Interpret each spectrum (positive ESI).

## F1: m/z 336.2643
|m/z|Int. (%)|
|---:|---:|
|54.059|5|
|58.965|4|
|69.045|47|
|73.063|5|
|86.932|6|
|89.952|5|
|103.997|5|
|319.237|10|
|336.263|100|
Losses from the precursor: NH3 to 319.237. Likely formula C19H33N3O2 ([M+H]+, ion C19H34N3O2+). A better scan would help confirm this. Retention time: 3.7 min.

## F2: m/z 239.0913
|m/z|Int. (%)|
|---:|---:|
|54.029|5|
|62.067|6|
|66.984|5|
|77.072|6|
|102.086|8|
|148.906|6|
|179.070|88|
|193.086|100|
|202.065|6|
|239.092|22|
Losses from the precursor: CH2O2 to 193.086, C2H4O2 to 179.070. Fragments: 193.086 C11H13O3+, 179.070 C10H11O3+. Likely formula C12H14O5 ([M+H]+, ion C12H15O5+). Retention time: 3.8 min.
Structure candidates for C12H14O5 [M+H]+, most likely first: 3-(4-methoxyphenyl)pentanedioic acid, COc1ccc(C(CC(=O)O)CC(=O)O)cc1 0.29; 3-(6-hydroxy-2,3-dihydro-1,4-benzodioxin-7-yl)butanoic acid, CC(CC(=O)O)c1cc2c(cc1O)OCCO2 0.10; 3-carboxy-4-methyl-5-propylene-2-furanpropanoic acid, CC=Cc1oc(CCC(=O)O)c(C(=O)O)c1C 0.09; COc1cc2c(cc1CCC(=O)O)OCCO2 0.07; COc1cc(CCC(=O)O)cc2c1OCCO2 0.04; something else 0.41

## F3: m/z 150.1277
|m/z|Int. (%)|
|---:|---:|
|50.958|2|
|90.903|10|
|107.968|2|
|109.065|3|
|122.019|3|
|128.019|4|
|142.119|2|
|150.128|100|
Ion formula probably C10H16N+. Retention time: 3.8 min.

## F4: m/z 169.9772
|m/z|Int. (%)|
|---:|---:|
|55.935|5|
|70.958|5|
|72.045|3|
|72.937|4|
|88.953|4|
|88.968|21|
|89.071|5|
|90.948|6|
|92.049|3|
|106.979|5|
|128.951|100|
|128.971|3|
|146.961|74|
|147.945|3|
Reads as inorganic or metal-containing ion. Retention time: 3.8 min.

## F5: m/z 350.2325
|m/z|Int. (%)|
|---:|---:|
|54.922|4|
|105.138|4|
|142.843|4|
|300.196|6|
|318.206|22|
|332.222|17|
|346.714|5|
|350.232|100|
Losses from the precursor: H2O to 332.222, CH4O to 318.206. Main product ions: 332.222 C20H30NO3+, 318.206 C19H28NO3+, 300.196 C19H26NO2+. Likely formula C20H31NO4 ([M+H]+, ion C20H32NO4+). Retention time: 3.8 min.

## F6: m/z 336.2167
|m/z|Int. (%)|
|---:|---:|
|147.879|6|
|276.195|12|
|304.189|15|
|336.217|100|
Losses from the precursor: C2H4O2 to 276.195. Likely formula C19H29NO4 ([M+H]+, ion C19H30NO4+). Retention time: 3.8 min.

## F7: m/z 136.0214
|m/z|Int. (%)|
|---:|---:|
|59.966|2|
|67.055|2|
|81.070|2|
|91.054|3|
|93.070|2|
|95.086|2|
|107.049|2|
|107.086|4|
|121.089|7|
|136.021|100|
No confident match or formula. Retention time: 3.9 min.

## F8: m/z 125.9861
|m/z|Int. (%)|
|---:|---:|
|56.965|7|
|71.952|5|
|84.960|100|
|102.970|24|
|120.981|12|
Probably not a sample metabolite as such: calcium adduct ion, CaC3H4NO2+. Retention time: 3.9 min.

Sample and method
Sample origin: Homo sapiens
Instrument: Q Exactive
Study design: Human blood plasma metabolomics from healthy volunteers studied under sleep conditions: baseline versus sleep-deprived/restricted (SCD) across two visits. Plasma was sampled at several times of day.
Sample: clinical group: sleep deprivation; material: blood plasma; time: Visit1; method: C18 positive mode Q Exactive; sampling clock time: 17:20; extract: methanol-water (4:1)
Title: ONR Primary - Human-Plasma
Tags: GNPS, metabolomics, sleep, humans
Accession: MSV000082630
